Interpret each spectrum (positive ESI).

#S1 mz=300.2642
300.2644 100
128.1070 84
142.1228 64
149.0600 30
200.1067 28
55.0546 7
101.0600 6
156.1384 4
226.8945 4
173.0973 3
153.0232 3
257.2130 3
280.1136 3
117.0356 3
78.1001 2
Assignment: Ion formula probably C16H34N3O2+. This scan alone may not settle the call. Confidence 0.89. Elutes at 2.6 min.
Peak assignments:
55.0546 = C4H7+
101.0600 = C5H9O2+ (C11H25N3 lost)
128.1070 = C7H14NO+ (C9H20N2O lost)
142.1228 = C8H16NO+ (C8H18N2O lost)
149.0600 = C9H9O2+ (C7H25N3 lost)
156.1384 = C9H18NO+ (C7H16N2O lost)
300.2644 = C16H34N3O2+ precursor

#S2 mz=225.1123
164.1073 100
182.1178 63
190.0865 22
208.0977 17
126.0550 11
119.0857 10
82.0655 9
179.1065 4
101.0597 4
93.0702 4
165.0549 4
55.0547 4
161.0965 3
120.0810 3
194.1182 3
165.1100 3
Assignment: Ion formula probably C12H17O4+. Another ion of the same compound would help confirm this. Some main peaks are unassigned, so the spectrum may be mixed. Elutes at 2.7 min.

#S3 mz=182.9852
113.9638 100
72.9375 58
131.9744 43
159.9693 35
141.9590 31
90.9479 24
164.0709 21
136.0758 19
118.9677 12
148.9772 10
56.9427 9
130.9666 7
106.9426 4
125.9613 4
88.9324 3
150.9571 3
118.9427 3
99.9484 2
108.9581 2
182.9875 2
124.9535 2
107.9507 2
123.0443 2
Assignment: Likely inorganic or metal-containing ion. Confidence 0.80. Elutes at 2.6 min.

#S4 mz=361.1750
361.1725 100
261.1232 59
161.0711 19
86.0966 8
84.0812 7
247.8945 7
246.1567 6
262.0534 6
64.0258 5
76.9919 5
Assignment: Ion formula probably C17H26N2NaO5+. Another ion of the same compound would help confirm this. Confidence 0.59. Elutes at 2.6 min.
Peak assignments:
84.0812 = C5H10N+
86.0966 = C5H12N+
161.0711 = C9H9N2O+
261.1232 = C14H17N2O3+ (C3H9NaO2 lost)
361.1725 = C17H26N2NaO5+ precursor

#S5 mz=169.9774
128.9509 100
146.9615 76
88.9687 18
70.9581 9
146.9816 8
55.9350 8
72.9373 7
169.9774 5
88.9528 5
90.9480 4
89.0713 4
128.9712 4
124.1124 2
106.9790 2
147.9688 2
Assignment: Likely inorganic or metal-containing ion. Confidence 0.80. Elutes at 2.7 min.

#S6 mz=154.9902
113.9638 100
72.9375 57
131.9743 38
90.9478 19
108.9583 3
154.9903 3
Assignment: Likely inorganic or metal-containing ion. Confidence 0.80. Elutes at 2.7 min.

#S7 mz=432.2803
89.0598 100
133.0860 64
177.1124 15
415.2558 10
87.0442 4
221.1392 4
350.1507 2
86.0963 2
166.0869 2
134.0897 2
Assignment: Likely Nonaethylene glycol, OCCOCCOCCOCCOCCOCCOCCOCCOCCO (C18H38O10, [M+NH4]+). Class: Organooxygen compounds. Confidence 0.88. Elutes at 2.6 min.
Chance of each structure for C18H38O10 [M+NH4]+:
Nonaethylene glycol, OCCOCCOCCOCCOCCOCCOCCOCCOCCO (88%)
not listed (12%)
Peak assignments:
89.0598 = C4H9O2+ from *CCOCCO
133.0860 = C6H13O3+ from *CCOCCOCCO
177.1124 = C8H17O4+ from *CCOCCOCCOCCO
415.2558 = C18H39O10+ (NH3 lost)

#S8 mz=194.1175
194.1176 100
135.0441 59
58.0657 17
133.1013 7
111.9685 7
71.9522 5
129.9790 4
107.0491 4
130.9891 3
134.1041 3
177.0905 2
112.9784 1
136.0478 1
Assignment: [M]+ of C11H16NO2; a weak lead is (4-carboxyphenyl)methyl-trimethylazanium, C[N+](C)(C)Cc1ccc(C(=O)O)cc1 or something close to it. Confidence 0.52. Elutes at 2.6 min.
Chance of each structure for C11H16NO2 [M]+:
(4-carboxyphenyl)methyl-trimethylazanium, C[N+](C)(C)Cc1ccc(C(=O)O)cc1 (47%)
(3-carboxyphenyl)methyl-trimethylazanium, C[N+](C)(C)Cc1cccc(C(=O)O)c1 (6%)
not listed (47%)
Peak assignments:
58.0657 = C3H8N+ (C8H8O2 lost)
107.0491 = C7H7O+ (C4H9NO lost)
133.1013 = C10H13+ (CH3NO2 lost)
135.0441 = C8H7O2+ (C3H9N lost)
194.1176 = C11H16NO2+ precursor

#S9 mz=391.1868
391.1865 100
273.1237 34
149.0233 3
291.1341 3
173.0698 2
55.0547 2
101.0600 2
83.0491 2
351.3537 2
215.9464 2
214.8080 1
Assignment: By mass alone: 101.0600 C5H9O2+, 83.0491 C5H7O+, 55.0547 C4H7+. Candidate ion formulas, none certain: C20H27N2O6+, score 0.30. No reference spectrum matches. Elutes at 2.6 min.

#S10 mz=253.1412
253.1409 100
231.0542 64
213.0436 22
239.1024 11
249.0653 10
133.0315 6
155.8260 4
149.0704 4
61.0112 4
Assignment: Ion formula probably C12H22NaO4+. Another ion of the same compound would help confirm this. Elutes at 2.7 min.

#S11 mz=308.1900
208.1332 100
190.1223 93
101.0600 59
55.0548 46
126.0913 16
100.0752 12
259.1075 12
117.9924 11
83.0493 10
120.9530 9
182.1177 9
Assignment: By mass alone: 101.0600 C5H9O2+, 83.0493 C5H7O+, 55.0548 C4H7+. Candidate ion formulas, none certain: C14H30NO4S+, score 0.25. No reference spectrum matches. Elutes at 2.6 min.

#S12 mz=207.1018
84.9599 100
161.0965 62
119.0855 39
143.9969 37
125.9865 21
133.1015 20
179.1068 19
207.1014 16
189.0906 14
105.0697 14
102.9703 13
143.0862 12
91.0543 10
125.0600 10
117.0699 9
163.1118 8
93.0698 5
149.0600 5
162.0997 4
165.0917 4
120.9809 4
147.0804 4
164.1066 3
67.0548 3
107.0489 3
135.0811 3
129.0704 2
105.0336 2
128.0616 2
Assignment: Ion formula C12H15O3+; adduct and structure open. Confidence 1.00. Elutes at 2.7 min.
Chance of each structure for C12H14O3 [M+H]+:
4-methyl-2-oxatricyclo[6.3.1.04,12]dodec-7-ene-3,9-dione, CC12CCC=C3C(=O)CCC(OC1=O)C32 (8%)
3a,4,5,6,9,10-hexahydro-1H-benzo[d][1]benzofuran-2,8-dione, O=C1C=C2CCCC3OC(=O)CC23CC1 (8%)
CC12CCC(=O)C1C1(C=CC(=O)O1)CC2 (6%)
not listed (78%)
Peak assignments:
91.0543 = C7H7+ (C5H8O3 lost)
93.0698 = C7H9+ (C5H6O3 lost)
105.0697 = C8H9+ (C4H6O3 lost)
117.0699 = C9H9+ (C3H6O3 lost)
119.0855 = C9H11+ (C3H4O3 lost)
125.0600 = C7H9O2+ (C5H6O lost)
133.1015 = C10H13+ (C2H2O3 lost)
143.0862 = C11H11+ (CH2O2 + H2O lost)
149.0600 = C9H9O2+ (C3H6O lost)
161.0965 = C11H13O+ (CH2O2 lost)
163.1118 = C11H15O+ (CO2 lost)
179.1068 = C11H15O2+ (CO lost)
189.0906 = C12H13O2+ (H2O lost)
207.1014 = C12H15O3+ precursor

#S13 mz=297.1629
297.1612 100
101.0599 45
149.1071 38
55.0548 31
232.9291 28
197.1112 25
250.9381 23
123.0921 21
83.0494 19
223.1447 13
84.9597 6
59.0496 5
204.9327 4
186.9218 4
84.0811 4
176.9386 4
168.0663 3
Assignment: Candidate ion formulas, none certain: C15H25N2O2S+, score 0.57. Top candidate: [M+H]+ of C15H24N2O2S. Under C15H25N2O2S+: main product ions: 223.1447 C12H19N2O2+, 197.1112 C10H17N2S+, 149.1071 C9H13N2+, 123.0921 C7H11N2+, 101.0599 C5H9O2+, 84.0811 C5H10N+, 83.0494 C5H7O+, 59.0496 C3H7O+, 55.0548 C4H7+. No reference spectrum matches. Elutes at 2.6 min.

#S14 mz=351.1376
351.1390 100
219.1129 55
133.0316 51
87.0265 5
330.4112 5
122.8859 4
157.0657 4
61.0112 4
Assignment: Candidate ion formulas, none certain: C17H23N2O4S+, score 0.14. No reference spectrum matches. Elutes at 2.6 min.

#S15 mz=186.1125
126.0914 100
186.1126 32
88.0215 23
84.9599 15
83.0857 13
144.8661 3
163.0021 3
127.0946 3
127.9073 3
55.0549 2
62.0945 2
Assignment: Likely formula C9H15NO3 ([M+H]+, ion C9H16NO3+). This scan alone may not settle the call. Confidence 0.89. Elutes at 2.7 min.
Peak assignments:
83.0857 = C6H11+ (C3H5NO3 lost)
126.0914 = C7H12NO+ (C2H4O2 lost)
186.1126 = C9H16NO3+ precursor

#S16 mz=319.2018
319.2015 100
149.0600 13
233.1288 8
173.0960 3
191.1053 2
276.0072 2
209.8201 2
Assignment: Ion formula probably C18H27N2O3+. This scan alone may not settle the call. Confidence 0.71. Elutes at 2.6 min.
Peak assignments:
149.0600 = C9H9O2+ (C9H18N2O lost)
173.0960 = C12H13O+ (C6H14N2O2 lost)
233.1288 = C13H17N2O2+ (C5H10O lost)
319.2015 = C18H27N2O3+ precursor

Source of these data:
Source: Rattus norvegicus
Acquired on: Q Exactive
Preparation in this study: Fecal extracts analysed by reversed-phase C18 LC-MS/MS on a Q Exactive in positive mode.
Sample metadata: material: feces; treatment: prebiotic diet
Dataset: ONR Primary - Rat - fecal
Keywords: ONR, Stool, metabolomics, sleep, GNPS
Accession: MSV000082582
